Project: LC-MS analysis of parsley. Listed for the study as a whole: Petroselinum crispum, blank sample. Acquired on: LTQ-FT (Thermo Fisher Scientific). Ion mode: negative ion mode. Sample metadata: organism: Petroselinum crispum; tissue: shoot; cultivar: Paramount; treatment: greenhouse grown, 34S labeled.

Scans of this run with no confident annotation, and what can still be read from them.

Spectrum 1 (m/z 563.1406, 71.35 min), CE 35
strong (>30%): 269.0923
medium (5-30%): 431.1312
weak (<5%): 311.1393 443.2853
Composition C26H27O14-; not identified further. This scan alone may not settle the call. Some main peaks are unassigned, so the spectrum may be mixed.

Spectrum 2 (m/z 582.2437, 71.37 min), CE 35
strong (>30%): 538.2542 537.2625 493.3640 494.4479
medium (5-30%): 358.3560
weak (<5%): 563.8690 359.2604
Ion formula probably C33H33N4O6-. The selected precursor is its M+1 isotope peak.

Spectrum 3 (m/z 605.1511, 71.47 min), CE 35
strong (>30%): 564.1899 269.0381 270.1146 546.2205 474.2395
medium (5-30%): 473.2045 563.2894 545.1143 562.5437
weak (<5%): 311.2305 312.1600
Ion formula probably C28H29O15-. This scan alone may not settle the call. Some main peaks are unassigned, so the spectrum may be mixed.

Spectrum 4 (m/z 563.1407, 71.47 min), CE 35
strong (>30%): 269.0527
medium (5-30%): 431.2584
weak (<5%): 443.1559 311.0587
Ion formula probably C26H27O14-. This scan alone may not settle the call.

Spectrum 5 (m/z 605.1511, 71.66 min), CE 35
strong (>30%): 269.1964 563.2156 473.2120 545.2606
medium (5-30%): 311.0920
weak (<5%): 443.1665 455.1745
Composition C28H29O15-; not identified further. This scan alone may not settle the call. Some main peaks are unassigned, so the spectrum may be mixed.

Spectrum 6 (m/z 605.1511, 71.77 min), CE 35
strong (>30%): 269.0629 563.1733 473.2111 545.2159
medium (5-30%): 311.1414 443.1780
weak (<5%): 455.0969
Ion formula probably C28H29O15-. This scan alone may not settle the call. Some main peaks are unassigned, so the spectrum may be mixed.

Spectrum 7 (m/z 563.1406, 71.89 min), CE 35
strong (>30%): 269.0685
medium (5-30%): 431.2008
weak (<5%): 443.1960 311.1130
Ion formula probably C26H27O14-. This scan alone may not settle the call.

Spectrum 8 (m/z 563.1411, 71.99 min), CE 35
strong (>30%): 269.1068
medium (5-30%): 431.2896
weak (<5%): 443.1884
Ion formula probably C26H27O14-. This scan alone may not settle the call. Some main peaks are unassigned, so the spectrum may be mixed.

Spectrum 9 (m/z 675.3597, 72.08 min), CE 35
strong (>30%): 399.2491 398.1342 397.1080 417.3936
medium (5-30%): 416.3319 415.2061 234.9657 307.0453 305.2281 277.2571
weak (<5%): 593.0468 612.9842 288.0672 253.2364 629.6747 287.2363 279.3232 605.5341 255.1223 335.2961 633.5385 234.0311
Ion formula probably C33H55O14-. Another ion of the same compound would help confirm this. Some main peaks are unassigned, so the spectrum may be mixed.

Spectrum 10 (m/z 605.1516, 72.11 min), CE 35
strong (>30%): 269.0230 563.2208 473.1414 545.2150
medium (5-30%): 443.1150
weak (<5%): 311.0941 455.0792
Composition C28H29O15-; not identified further. This scan alone may not settle the call.

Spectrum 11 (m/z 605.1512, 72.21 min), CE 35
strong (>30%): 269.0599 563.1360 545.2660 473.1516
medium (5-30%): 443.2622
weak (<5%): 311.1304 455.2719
Ion formula probably C28H29O15-.

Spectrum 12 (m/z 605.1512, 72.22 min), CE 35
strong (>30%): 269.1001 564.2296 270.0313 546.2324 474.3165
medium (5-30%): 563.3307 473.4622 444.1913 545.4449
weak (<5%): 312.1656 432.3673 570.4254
Composition C28H29O15-; not identified further. This scan alone may not settle the call. Some main peaks are unassigned, so the spectrum may be mixed.

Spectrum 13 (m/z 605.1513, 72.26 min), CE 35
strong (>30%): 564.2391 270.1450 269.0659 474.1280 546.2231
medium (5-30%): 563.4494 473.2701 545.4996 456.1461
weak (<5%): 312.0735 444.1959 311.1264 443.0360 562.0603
Composition C28H29O15-; not identified further. This scan alone may not settle the call.

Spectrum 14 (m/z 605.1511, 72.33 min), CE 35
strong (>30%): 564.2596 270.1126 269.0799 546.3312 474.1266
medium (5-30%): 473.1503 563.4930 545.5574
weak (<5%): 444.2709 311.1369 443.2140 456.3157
Composition C28H29O15-; not identified further. This scan alone may not settle the call. Some main peaks are unassigned, so the spectrum may be mixed.

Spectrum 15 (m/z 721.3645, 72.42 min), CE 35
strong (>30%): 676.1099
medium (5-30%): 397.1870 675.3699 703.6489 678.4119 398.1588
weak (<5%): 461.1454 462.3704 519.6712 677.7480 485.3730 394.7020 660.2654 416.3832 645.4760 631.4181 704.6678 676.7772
Ion formula probably C34H57O16-. Some main peaks are unassigned, so the spectrum may be mixed.

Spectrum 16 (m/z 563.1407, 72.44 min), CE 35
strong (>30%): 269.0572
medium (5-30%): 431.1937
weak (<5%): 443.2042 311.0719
Ion formula probably C26H27O14-. This scan alone may not settle the call. Some main peaks are unassigned, so the spectrum may be mixed.

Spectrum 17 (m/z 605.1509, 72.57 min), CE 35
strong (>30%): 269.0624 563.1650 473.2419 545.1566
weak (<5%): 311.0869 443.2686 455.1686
Ion formula probably C28H29O15-. This scan alone may not settle the call.

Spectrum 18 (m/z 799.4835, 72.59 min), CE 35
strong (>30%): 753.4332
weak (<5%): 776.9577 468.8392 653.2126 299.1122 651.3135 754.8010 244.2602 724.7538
Ion formula probably C42H71O14-. This scan alone may not settle the call. Some main peaks are unassigned, so the spectrum may be mixed.

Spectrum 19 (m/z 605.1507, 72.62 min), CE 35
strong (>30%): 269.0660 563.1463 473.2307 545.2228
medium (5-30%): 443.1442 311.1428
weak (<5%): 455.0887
Ion formula probably C28H29O15-. This scan alone may not settle the call. Some main peaks are unassigned, so the spectrum may be mixed.

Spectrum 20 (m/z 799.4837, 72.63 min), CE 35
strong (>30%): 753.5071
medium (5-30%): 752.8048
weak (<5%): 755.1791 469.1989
Ion formula probably C42H71O14-. This scan alone may not settle the call. Some main peaks are unassigned, so the spectrum may be mixed.

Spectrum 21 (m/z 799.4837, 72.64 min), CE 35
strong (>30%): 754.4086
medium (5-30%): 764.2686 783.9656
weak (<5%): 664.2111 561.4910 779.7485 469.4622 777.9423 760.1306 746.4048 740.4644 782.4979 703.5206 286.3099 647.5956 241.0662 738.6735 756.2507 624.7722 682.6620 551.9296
Ion formula probably C42H71O14-. This scan alone may not settle the call.

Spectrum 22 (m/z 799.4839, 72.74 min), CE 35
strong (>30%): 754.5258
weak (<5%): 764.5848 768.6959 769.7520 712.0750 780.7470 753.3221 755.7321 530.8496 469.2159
Ion formula probably C42H71O14-. Some main peaks are unassigned, so the spectrum may be mixed.
